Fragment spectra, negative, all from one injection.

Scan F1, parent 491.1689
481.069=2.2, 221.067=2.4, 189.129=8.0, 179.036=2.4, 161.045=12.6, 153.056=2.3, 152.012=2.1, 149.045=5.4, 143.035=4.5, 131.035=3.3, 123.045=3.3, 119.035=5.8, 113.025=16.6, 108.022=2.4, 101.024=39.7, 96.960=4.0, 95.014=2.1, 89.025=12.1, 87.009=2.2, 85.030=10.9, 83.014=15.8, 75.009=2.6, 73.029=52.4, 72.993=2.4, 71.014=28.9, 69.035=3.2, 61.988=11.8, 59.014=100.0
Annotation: Ion formula probably C22H32ClO10-. CE 27.5.
Peaks:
  59.014 C2H3O2-
  71.014 C3H3O2-
  73.029 C3H5O2-
  83.014 C4H3O2-
  85.030 C4H5O2-
  89.025 C3H5O3-
  101.024 C4H5O3-
  113.025 C5H5O3-
  119.035 C4H7O4-
  143.035 C6H7O4-
  149.045 C5H9O5-
  161.045 C6H9O5-
  189.129 C13H17O-

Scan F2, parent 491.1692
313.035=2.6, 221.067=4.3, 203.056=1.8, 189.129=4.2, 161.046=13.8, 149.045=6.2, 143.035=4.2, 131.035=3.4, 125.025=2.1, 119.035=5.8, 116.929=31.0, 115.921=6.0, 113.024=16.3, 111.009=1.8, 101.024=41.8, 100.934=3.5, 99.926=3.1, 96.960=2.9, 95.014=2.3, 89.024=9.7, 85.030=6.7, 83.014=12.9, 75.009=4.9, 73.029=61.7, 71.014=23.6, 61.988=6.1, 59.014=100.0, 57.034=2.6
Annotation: Ion formula probably C22H32ClO10-. CE 27.5.
Peaks:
  59.014 C2H3O2-
  71.014 C3H3O2-
  73.029 C3H5O2-
  75.009 C2H3O3-
  83.014 C4H3O2-
  85.030 C4H5O2-
  89.024 C3H5O3-
  101.024 C4H5O3-
  113.024 C5H5O3-
  119.035 C4H7O4-
  143.035 C6H7O4-
  149.045 C5H9O5-
  161.046 C6H9O5-
  189.129 C13H17O-
  221.067 C8H13O7-

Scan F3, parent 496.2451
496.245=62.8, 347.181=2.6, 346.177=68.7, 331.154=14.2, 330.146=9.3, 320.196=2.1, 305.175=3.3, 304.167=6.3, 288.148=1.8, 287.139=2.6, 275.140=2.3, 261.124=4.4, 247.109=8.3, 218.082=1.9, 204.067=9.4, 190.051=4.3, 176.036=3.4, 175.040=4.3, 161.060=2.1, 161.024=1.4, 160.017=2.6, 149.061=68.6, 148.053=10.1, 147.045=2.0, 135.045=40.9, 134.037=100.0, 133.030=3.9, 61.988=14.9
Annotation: Formula candidates: C27H34N3O6- (96% of fragment height). Assuming C27H34N3O6-: fragments: 346.177 C18H24N3O4-, 330.146 C17H20N3O4-, 304.167 C16H22N3O3-, 261.124 C14H17N2O3-, 247.109 C13H15N2O3-, 204.067 C11H10NO3-, 190.051 C10H8NO3-, 175.040 C10H7O3-, 149.061 C9H9O2-, 135.045 C8H7O2-. CE 27.5.

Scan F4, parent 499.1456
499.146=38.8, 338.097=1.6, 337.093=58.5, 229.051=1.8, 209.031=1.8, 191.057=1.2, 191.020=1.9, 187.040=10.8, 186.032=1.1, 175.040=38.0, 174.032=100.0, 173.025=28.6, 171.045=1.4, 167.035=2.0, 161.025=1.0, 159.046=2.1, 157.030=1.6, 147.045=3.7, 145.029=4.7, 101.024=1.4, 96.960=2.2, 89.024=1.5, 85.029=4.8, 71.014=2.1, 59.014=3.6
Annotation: Likely formula C22H28O13 ([M-H]-, ion C22H27O13-). Class: Organooxygen compounds. CE 27.5.
Ranked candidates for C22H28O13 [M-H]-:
  OCC1OC(Oc2cc(O)c(OC3OC(CO)C(O)C(O)C3O)c3ccccc23)C(O)C(O)C1O, p=10%
  none of these, p=90%
Peaks:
  85.029 C4H5O2-
  145.029 C9H5O2-
  174.032 C10H6O3-•
  175.040 C10H7O3-
  187.040 C11H7O3-
  337.093 C16H17O8-
  499.146 C22H27O13- precursor

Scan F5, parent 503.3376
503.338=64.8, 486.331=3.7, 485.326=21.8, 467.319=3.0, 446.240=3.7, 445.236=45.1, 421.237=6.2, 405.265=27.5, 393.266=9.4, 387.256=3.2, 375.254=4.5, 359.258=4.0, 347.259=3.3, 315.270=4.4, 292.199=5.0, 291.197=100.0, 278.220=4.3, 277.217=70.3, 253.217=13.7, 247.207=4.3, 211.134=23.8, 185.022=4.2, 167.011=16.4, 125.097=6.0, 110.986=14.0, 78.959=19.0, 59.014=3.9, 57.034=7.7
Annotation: Likely formula C30H48O6 ([M-H]-, ion C30H47O6-). CE 27.5.
Peaks:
  57.034 C3H5O-
  125.097 C8H13O-
  211.134 C12H19O3-
  247.207 C17H27O-
  253.217 C16H29O2-
  277.217 C18H29O2-
  291.197 C18H27O3-
  315.270 C22H35O-
  375.254 C23H35O4-
  393.266 C23H37O5-
  405.265 C24H37O5- loss of C6H10O
  503.338 C30H47O6- precursor

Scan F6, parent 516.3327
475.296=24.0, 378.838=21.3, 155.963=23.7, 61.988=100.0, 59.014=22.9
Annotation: Ion formula probably C30H46NO6-. CE 27.5.
Peaks:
  59.014 C2H3O2-

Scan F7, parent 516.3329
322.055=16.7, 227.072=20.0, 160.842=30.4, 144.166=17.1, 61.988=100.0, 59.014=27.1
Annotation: Ion formula probably C30H46NO6-. CE 27.5.
Peaks:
  59.014 C2H3O2-
  227.072 C14H11O3-

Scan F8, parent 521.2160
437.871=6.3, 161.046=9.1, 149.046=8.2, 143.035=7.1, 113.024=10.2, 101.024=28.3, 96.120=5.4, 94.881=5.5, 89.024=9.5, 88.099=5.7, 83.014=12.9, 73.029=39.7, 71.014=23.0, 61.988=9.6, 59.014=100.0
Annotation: Ion formula probably C24H38ClO10-. CE 27.5.
Peaks:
  59.014 C2H3O2-
  71.014 C3H3O2-
  73.029 C3H5O2-
  83.014 C4H3O2-
  89.024 C3H5O3-
  101.024 C4H5O3-
  113.024 C5H5O3-
  143.035 C6H7O4-
  149.046 C5H9O5-
  161.046 C6H9O5-

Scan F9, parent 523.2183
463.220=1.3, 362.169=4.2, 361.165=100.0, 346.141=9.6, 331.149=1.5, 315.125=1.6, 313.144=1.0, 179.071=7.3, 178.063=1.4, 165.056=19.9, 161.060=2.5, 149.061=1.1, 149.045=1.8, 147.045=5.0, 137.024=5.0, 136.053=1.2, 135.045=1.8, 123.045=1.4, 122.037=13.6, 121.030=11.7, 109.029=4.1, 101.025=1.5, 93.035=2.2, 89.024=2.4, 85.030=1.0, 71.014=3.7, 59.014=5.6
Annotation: Tentatively Secoisolariciresinol monoglucoside, COc1cc(CC(CO)C(COC2OC(CO)C(O)C(O)C2O)Cc2ccc(O)c(OC)c2)ccc1O or a related isomer (C26H36O11, [M-H]-). Class: Lignan glycosides. CE 27.5.
Ranked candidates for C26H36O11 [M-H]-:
  Secoisolariciresinol monoglucoside, COc1cc(CC(CO)C(COC2OC(CO)C(O)C(O)C2O)Cc2ccc(O)c(OC)c2)ccc1O, p=56%
  none of these, p=44%
Peaks:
  59.014 C2H3O2-
  109.029 C6H5O2-
  121.030 C7H5O2-
  122.037 C7H6O2-•
  137.024 C7H5O3-
  147.045 C9H7O2-
  165.056 C9H9O3-
  179.071 C10H11O3-
  361.165 C20H25O6-

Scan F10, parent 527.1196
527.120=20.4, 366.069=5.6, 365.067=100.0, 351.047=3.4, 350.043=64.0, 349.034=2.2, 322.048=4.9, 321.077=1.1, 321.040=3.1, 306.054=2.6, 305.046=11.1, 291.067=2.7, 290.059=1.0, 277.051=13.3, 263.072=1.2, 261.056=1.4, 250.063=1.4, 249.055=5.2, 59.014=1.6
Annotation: Tentatively COc1c2c(c(-c3ccc(O)c(OC4OC(CO)C(O)C(O)C4O)c3)c3cc4c(cc13)OCO4)C(=O)OC2 or a related isomer (C26H24O12, [M-H]-). CE 27.5.
Ranked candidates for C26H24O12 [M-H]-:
  COc1c2c(c(-c3ccc(O)c(OC4OC(CO)C(O)C(O)C4O)c3)c3cc4c(cc13)OCO4)C(=O)OC2, p=16%
  COc1c2c(c(-c3ccc4c(c3)OCO4)c3c(OC4OC(CO)C(O)C(O)C4O)c(O)ccc13)COC2=O, p=6%
  none of these, p=78%
Peaks:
  249.055 C16H9O3-
  277.051 C17H9O4-
  350.043 C19H10O7-•
  365.067 C20H13O7-
  527.120 C26H23O12- precursor

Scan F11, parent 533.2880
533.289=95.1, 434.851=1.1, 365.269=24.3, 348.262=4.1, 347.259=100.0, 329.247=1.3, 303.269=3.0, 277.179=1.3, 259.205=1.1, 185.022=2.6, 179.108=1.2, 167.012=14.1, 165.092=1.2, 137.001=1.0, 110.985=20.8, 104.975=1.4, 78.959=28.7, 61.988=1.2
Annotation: Ion formula probably C26H46O9P-. CE 27.5.
Peaks:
  78.959 O3P-
  110.985 CH4O4P-
  167.012 C4H8O5P-
  347.259 C22H35O3-
  365.269 C22H37O4-
  533.289 C26H46O9P- precursor

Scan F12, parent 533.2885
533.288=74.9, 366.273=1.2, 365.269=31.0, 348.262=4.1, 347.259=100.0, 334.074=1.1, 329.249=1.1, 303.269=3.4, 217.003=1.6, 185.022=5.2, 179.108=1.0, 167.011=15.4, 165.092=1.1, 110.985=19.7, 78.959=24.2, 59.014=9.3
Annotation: Ion formula probably C26H46O9P-. CE 27.5.
Peaks:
  59.014 C2H3O2-
  78.959 O3P-
  110.985 CH4O4P-
  167.011 C4H8O5P-
  185.022 C4H10O6P-
  347.259 C22H35O3-
  365.269 C22H37O4-
  533.288 C26H46O9P- precursor

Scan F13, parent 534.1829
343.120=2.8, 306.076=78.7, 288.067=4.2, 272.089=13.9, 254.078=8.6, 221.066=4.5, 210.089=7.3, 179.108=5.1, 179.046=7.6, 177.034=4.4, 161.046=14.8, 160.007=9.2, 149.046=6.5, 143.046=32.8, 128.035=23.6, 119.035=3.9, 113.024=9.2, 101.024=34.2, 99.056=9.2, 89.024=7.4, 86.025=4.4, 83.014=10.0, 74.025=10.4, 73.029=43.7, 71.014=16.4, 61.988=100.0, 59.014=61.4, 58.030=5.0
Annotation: Fragments with one fitting formula: 161.046 C6H9O5-, 149.046 C5H9O5-, 143.046 C5H7N2O3-, 128.035 C5H6NO3-, 113.024 C5H5O3-, 101.024 C4H5O3-, 99.056 C4H7N2O-, 89.024 C3H5O3-, 83.014 C4H3O2-, 74.025 C2H4NO2-, 73.029 C3H5O2-, 71.014 C3H3O2-, 59.014 C2H3O2-. CE 27.5.

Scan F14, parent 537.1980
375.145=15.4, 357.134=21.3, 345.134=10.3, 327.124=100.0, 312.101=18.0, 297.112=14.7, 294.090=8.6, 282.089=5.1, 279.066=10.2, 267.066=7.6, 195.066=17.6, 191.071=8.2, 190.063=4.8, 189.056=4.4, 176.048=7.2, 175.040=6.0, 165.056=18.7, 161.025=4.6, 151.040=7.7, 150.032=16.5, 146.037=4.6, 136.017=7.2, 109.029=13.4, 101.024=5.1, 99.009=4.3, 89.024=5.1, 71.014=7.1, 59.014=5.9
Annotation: Likely formula C26H34O12 ([M-H]-, ion C26H33O12-). Class: Lignan glycosides. CE 27.5.
Ranked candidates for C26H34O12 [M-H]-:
  COc1cc(C(O)C2COC(c3ccc(OC4OC(CO)C(O)C(O)C4O)c(OC)c3)C2CO)ccc1O, p=8%
  Olivil 4'-O-glucoside, COc1cc(C2OCC(O)(Cc3ccc(OC4OC(CO)C(O)C(O)C4O)c(OC)c3)C2CO)ccc1O, p=3%
  none of these, p=89%
Peaks:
  59.014 C2H3O2-
  71.014 C3H3O2-
  89.024 C3H5O3-
  99.009 C4H3O3-
  101.024 C4H5O3-
  109.029 C6H5O2-
  150.032 C8H6O3-•
  151.040 C8H7O3-
  161.025 C9H5O3-
  165.056 C9H9O3-
  175.040 C10H7O3-
  189.056 C11H9O3-
  191.071 C11H11O3-
  195.066 C10H11O4-
  267.066 C16H11O4-
  279.066 C17H11O4-
  312.101 C18H16O5-•
  327.124 C19H19O5-
  345.134 C19H21O6-
  357.134 C20H21O6-
  375.145 C20H23O7-

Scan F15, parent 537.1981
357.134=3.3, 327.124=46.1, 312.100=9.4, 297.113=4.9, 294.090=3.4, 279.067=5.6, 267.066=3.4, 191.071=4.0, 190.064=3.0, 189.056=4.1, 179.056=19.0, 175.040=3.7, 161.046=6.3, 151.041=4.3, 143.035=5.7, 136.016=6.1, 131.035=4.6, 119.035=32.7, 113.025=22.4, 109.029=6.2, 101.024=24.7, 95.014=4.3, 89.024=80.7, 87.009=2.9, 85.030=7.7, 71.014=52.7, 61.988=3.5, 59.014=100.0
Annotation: Tentatively Tanegoside (Not validated), COc1cc(C2OCC(C(OC3OC(CO)C(O)C(O)C3O)c3ccc(O)c(OC)c3)C2CO)ccc1O or a related isomer (C26H34O12, [M-H]-). CE 27.5.
Ranked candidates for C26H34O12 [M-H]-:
  Tanegoside (Not validated), COc1cc(C2OCC(C(OC3OC(CO)C(O)C(O)C3O)c3ccc(O)c(OC)c3)C2CO)ccc1O, p=15%
  COc1cc(C(O)C2COC(c3ccc(O)c(OC)c3)C2COC2OC(CO)C(O)C(O)C2O)ccc1O, p=4%
  none of these, p=81%
Peaks:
  59.014 C2H3O2-
  71.014 C3H3O2-
  85.030 C4H5O2-
  89.024 C3H5O3-
  95.014 C5H3O2-
  101.024 C4H5O3-
  109.029 C6H5O2-
  113.025 C5H5O3-
  119.035 C4H7O4-
  131.035 C5H7O4-
  143.035 C6H7O4-
  151.041 C8H7O3-
  161.046 C6H9O5-
  179.056 C6H11O6-
  189.056 C11H9O3-
  191.071 C11H11O3-
  279.067 C17H11O4-
  297.113 C18H17O4-
  327.124 C19H19O5-

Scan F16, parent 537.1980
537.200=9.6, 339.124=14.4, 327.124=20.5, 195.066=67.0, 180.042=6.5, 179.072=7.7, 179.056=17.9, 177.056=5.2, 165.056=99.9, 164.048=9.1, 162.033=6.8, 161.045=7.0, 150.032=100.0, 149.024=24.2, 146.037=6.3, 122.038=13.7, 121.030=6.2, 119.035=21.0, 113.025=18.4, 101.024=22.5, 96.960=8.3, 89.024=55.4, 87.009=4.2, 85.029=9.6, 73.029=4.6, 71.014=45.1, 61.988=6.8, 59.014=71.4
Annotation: Tentatively COc1cc(C(O)C(COC2OC(CO)C(O)C(O)C2O)Oc2ccc(C=CCO)cc2OC)ccc1O or a related isomer (C26H34O12, [M-H]-). CE 27.5.
Peaks:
  59.014 C2H3O2-
  71.014 C3H3O2-
  73.029 C3H5O2-
  85.029 C4H5O2-
  87.009 C3H3O3-
  89.024 C3H5O3-
  101.024 C4H5O3-
  113.025 C5H5O3-
  119.035 C4H7O4-
  121.030 C7H5O2-
  122.038 C7H6O2-•
  149.024 C8H5O3-
  150.032 C8H6O3-•
  161.045 C6H9O5-
  165.056 C9H9O3-
  177.056 C10H9O3-
  179.056 C6H11O6-
  179.072 C10H11O3-
  195.066 C10H11O4-
  327.124 C19H19O5-
  339.124 C20H19O5-
  537.200 C26H33O12- precursor

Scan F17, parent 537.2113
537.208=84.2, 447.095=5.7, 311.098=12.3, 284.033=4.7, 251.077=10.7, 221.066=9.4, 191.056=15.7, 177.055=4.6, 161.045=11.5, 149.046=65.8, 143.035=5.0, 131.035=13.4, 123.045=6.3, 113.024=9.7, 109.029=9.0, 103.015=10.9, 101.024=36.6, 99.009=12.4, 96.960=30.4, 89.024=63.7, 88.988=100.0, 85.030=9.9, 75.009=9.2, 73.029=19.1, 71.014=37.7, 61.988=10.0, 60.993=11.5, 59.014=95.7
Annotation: Fragments with one fitting formula: 149.046 C5H9O5-, 131.035 C5H7O4-, 123.045 C7H7O2-, 113.024 C5H5O3-, 109.029 C6H5O2-, 101.024 C4H5O3-, 99.009 C4H3O3-, 89.024 C3H5O3-, 85.030 C4H5O2-, 75.009 C2H3O3-, 73.029 C3H5O2-, 71.014 C3H3O2-, 59.014 C2H3O2-. CE 27.5.

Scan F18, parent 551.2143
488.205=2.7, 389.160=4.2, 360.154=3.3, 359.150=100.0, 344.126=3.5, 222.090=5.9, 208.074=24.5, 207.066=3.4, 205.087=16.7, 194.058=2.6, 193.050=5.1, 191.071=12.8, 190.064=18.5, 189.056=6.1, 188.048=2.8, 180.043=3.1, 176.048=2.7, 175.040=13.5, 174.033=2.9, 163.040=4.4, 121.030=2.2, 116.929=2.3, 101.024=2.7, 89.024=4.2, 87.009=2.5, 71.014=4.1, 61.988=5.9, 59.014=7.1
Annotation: Tentatively COc1cc(CC2COC(c3cc(OC)c(OC4OC(CO)C(O)C(O)C4O)c(OC)c3)C2CO)ccc1O or a related isomer (C27H36O12, [M-H]-). CE 27.5.
Peaks:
  59.014 C2H3O2-
  71.014 C3H3O2-
  89.024 C3H5O3-
  163.040 C9H7O3-
  175.040 C10H7O3-
  189.056 C11H9O3-
  190.064 C11H10O3-•
  191.071 C11H11O3-
  193.050 C10H9O4-
  205.087 C12H13O3-
  208.074 C11H12O4-•
  359.150 C20H23O6-
  389.160 C21H25O7-

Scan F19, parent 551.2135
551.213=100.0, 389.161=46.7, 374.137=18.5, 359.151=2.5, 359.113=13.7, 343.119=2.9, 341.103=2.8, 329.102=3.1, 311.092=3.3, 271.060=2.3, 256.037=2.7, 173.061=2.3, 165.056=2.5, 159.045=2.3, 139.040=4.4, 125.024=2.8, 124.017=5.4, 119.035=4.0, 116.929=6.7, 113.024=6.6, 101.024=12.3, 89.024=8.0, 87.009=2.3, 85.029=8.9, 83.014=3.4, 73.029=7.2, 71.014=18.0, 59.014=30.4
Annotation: Tentatively COc1cc(C2c3c(cc(OC)c(O)c3OC)CC(CO)C2COC2OC(CO)C(O)C(O)C2O)ccc1O or a related isomer (C27H36O12, [M-H]-). Class: Lignan glycosides. CE 27.5.
Peaks:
  59.014 C2H3O2-
  71.014 C3H3O2-
  73.029 C3H5O2-
  83.014 C4H3O2-
  85.029 C4H5O2-
  87.009 C3H3O3-
  89.024 C3H5O3-
  101.024 C4H5O3-
  113.024 C5H5O3-
  119.035 C4H7O4-
  124.017 C6H4O3-•
  125.024 C6H5O3-
  139.040 C7H7O3-
  159.045 C10H7O2-
  165.056 C9H9O3-
  173.061 C11H9O2-
  311.092 C18H15O5-
  341.103 C19H17O6-
  343.119 C19H19O6-
  359.151 C20H23O6-
  374.137 C20H22O7-•
  389.161 C21H25O7-
  551.213 C27H35O12- precursor

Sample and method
Source given for the study: Rostellularia procumbens
Mass spectrometer: Q Exactive
Project: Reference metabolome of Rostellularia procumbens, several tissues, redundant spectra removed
